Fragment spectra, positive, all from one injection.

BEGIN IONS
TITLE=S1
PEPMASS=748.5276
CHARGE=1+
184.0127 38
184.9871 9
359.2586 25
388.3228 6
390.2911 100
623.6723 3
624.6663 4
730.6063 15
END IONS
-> Best ion formula, uncertain: C43H75NO7P+. Confidence 0.74. Elutes at 53.6 min.
Assigned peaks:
  359.2586 C23H35O3+
  388.3228 C25H42NO2+

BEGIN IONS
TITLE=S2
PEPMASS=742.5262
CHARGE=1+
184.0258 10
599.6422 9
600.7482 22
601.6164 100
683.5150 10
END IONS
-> Best ion formula, uncertain: C41H75NO8P+. What was isolated is the M+2 isotope of that ion. Elutes at 53.6 min.

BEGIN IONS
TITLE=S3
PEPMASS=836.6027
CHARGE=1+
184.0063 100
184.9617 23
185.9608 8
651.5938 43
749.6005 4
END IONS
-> Best ion formula, uncertain: C48H85NO8P+. What was isolated is the M+2 isotope of that ion. Elutes at 53.6 min.

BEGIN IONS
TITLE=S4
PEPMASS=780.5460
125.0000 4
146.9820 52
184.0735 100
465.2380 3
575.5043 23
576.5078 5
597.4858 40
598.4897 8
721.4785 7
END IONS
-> Best ion formula, uncertain: C42H80NNaO8P+. Confidence 0.62. Elutes at 53.7 min.
Assigned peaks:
  146.9820 C2H5NaO4P+
  575.5043 C37H67O4+
  721.4785 C39H71NaO8P+ loss of C3H9N

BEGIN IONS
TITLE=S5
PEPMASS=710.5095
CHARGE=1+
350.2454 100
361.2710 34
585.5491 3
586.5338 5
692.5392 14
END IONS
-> Best ion formula, uncertain: C40H73NO7P+. A better scan would help confirm this. Confidence 0.70. Elutes at 53.8 min.
Assigned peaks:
  350.2454 C17H37NO4P+

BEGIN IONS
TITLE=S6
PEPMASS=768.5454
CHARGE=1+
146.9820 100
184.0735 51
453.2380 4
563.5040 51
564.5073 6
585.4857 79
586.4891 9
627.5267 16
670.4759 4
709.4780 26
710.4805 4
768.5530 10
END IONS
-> Best ion formula, uncertain: C41H80NNaO8P+. Likely class: Glycerophospholipids. Confidence 0.74. Elutes at 53.8 min.
Assigned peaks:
  146.9820 C2H5NaO4P+
  563.5040 C36H67O4+
  709.4780 C38H71NaO8P+ loss of C3H9N
  768.5530 precursor

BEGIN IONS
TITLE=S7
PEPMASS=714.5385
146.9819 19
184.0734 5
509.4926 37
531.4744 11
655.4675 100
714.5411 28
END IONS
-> Likely the lipid PC O-30:0 (C38H78NO7P, [M+Na]+). Confidence 0.89. Elutes at 54.0 min.
Assigned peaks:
  146.9819 C2H5NaO4P+
  509.4926 C33H65O3+
  531.4744 C33H64NaO3+ loss of C5H14NO4P
  655.4675 C35H69NaO7P+ loss of C3H9N
  714.5411 precursor

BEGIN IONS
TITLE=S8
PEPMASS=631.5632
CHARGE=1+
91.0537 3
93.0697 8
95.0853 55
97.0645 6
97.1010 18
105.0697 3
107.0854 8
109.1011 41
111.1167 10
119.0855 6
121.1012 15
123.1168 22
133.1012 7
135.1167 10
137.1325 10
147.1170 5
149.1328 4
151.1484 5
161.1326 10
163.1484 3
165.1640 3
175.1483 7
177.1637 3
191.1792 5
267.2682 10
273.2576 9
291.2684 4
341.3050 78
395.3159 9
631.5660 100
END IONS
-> C41H75O4+; most likely C41H76O5 as [M+H-H2O]+. No structure assigned. Confidence 0.91. Elutes at 54.2 min.
Assigned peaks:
  91.0537 C7H7+
  93.0697 C7H9+
  95.0853 C7H11+
  97.0645 C6H9O+
  97.1010 C7H13+
  107.0854 C8H11+
  109.1011 C8H13+
  111.1167 C8H15+
  119.0855 C9H11+
  121.1012 C9H13+
  123.1168 C9H15+
  133.1012 C10H13+
  135.1167 C10H15+
  137.1325 C10H17+
  147.1170 C11H15+
  149.1328 C11H17+
  151.1484 C11H19+
  161.1326 C12H17+
  163.1484 C12H19+
  175.1483 C13H19+
  177.1637 C13H21+
  191.1792 C14H23+
  267.2682 C18H35O+
  273.2576 C20H33+
  291.2684 C20H35O+
  341.3050 C21H41O3+
  395.3159 C24H43O4+
  631.5660 precursor

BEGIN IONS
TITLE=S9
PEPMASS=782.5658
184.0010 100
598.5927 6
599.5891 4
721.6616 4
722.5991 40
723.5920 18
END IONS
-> Best ion formula, uncertain: C44H81NO8P+. Confidence 0.60. Elutes at 54.2 min.
Assigned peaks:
  184.0010 C3H7NO6P+
  598.5927 C41H76NO+ loss of C3H5O7P

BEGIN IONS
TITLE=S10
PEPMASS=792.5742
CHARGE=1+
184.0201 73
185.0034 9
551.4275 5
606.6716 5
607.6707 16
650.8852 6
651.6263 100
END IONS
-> Best ion formula, uncertain: C42H83NO10P+. Some main peaks are unassigned, so the spectrum may be mixed. Elutes at 54.2 min.

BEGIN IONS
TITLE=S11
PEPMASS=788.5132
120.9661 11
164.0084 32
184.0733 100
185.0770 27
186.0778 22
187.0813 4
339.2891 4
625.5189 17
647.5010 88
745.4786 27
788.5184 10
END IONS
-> Best ion formula, uncertain: C43H76NNaO8P+. Confidence 0.84. Elutes at 54.3 min.
Assigned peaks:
  164.0084 C2H8NNaO4P+
  647.5010 C41H68NaO4+ loss of C2H8NO4P
  745.4786 C41H71NaO8P+ loss of C2H5N
  788.5184 precursor

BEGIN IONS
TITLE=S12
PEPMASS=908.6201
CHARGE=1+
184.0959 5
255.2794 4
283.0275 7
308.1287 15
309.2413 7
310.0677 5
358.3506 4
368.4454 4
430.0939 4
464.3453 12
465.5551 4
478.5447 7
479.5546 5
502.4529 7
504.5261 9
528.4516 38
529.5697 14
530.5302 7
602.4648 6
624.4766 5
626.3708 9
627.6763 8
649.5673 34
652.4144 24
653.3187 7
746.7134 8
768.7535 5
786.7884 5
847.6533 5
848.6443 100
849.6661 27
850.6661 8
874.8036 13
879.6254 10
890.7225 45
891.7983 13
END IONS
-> Best ion formula, uncertain: C47H91NO13P+. Elutes at 54.4 min.

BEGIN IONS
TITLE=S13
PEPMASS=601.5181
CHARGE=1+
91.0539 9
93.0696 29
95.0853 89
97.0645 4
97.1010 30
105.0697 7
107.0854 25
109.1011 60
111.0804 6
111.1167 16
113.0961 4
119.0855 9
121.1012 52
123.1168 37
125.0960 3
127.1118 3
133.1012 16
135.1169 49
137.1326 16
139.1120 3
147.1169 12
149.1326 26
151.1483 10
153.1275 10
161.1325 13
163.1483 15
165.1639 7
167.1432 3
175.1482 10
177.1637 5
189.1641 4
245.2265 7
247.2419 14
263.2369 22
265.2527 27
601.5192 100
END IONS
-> C39H69O4+; most likely C39H70O5 as [M+H-H2O]+. No structure assigned. Confidence 0.84. Elutes at 54.4 min.
Assigned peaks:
  91.0539 C7H7+
  93.0696 C7H9+
  95.0853 C7H11+
  97.0645 C6H9O+
  97.1010 C7H13+
  105.0697 C8H9+
  107.0854 C8H11+
  109.1011 C8H13+
  111.0804 C7H11O+
  111.1167 C8H15+
  113.0961 C7H13O+
  119.0855 C9H11+
  121.1012 C9H13+
  123.1168 C9H15+
  133.1012 C10H13+
  135.1169 C10H15+
  137.1326 C10H17+
  147.1169 C11H15+
  149.1326 C11H17+
  151.1483 C11H19+
  153.1275 C10H17O+
  161.1325 C12H17+
  163.1483 C12H19+
  165.1639 C12H21+
  175.1482 C13H19+
  177.1637 C13H21+
  189.1641 C14H21+
  245.2265 C18H29+
  247.2419 C18H31+
  263.2369 C18H31O+
  265.2527 C18H33O+
  601.5192 precursor

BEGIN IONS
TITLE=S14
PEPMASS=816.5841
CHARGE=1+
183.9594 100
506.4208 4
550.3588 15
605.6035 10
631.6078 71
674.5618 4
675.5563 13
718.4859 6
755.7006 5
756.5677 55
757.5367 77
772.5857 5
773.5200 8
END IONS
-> Best ion formula, uncertain: C46H84NNaO7P+. This ion alone may not settle the call. Confidence 0.78. Elutes at 54.5 min.
Assigned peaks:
  506.4208 C31H56NO4+
  605.6035 C44H77+
  631.6078 C45H77N+•
  756.5677 C44H80NNaO5P+ loss of C2H4O2
  757.5367 C43H77NNaO6P+•

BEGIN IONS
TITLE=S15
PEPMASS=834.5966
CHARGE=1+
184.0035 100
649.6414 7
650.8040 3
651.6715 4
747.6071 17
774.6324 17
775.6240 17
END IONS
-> Tentatively the lipid PC 40:6 (C48H84NO8P, [M+H]+). A better scan would help confirm this. Confidence 0.69. Elutes at 54.5 min.
Assigned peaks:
  747.6071 C46H84O5P+ loss of C2HNO3

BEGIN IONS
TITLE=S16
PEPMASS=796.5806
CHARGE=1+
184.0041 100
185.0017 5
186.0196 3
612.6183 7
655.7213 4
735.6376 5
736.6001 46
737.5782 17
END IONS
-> Best ion formula, uncertain: C45H83NO8P+. A better scan would help confirm this. Elutes at 54.5 min.

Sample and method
Species: Homo sapiens
MS platform: LTQ Orbitrap Velos
Study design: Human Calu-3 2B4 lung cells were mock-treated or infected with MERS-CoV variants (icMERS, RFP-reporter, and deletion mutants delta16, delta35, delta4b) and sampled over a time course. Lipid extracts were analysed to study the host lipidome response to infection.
This injection: material: Calu-3 2B4 cells; treatment: icMERS-CoV infection; time: 0 hours; method: lipidomics, positive mode
Project: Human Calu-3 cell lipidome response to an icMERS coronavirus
